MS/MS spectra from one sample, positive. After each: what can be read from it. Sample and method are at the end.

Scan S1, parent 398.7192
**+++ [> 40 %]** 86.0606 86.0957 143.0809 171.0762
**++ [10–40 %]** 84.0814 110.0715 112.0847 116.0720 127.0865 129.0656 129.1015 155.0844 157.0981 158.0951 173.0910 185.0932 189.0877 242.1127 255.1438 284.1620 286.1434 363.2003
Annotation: By mass alone: 171.0762 C7H11N2O3+, 143.0809 C6H11N2O2+, 129.0656 C5H9N2O2+, 86.0957 C5H12N+, 86.0606 C4H8NO+, 84.0814 C5H10N+. RT = 137 s

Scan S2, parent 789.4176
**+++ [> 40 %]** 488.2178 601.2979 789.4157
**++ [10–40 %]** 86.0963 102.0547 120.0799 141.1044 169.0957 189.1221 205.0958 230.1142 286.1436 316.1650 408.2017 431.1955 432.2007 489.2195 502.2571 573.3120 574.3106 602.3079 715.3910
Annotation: By mass alone: 120.0799 C8H10N+, 102.0547 C4H8NO2+, 86.0963 C5H12N+. RT = 174 s

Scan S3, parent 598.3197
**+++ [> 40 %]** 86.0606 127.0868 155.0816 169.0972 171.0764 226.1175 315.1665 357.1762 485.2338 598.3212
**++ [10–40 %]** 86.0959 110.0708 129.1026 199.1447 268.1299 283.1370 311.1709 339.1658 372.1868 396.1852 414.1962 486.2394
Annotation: By mass alone: 171.0764 C7H11N2O3+, 129.1026 C6H13N2O+, 127.0868 C6H11N2O+, 110.0708 C5H8N3+, 86.0959 C5H12N+, 86.0606 C4H8NO+. RT = 139 s

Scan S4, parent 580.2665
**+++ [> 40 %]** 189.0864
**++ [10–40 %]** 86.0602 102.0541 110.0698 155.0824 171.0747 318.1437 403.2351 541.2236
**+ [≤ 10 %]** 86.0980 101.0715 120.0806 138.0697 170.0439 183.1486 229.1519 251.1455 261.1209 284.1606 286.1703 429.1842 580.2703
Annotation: By mass alone: 120.0806 C8H10N+, 102.0541 C4H8NO2+, 101.0715 C4H9N2O+, 86.0602 C4H8NO+. RT = 151 s

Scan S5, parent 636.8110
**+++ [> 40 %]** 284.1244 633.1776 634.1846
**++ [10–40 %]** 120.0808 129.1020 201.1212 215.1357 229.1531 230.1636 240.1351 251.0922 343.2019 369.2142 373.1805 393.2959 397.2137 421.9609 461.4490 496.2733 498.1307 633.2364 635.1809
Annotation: By mass alone: 120.0808 C8H10N+. RT = 174 s

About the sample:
Organism: Gardnerella vaginalis
Acquired on: maXis
Medium: fecal culture medium with bile salts
Method: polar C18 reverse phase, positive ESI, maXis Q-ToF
Strain: Gardnerella vaginalis UPII 315_A
Material: bacterial culture
Extract: methanol
Time: 72 h anaerobic incubation
Title: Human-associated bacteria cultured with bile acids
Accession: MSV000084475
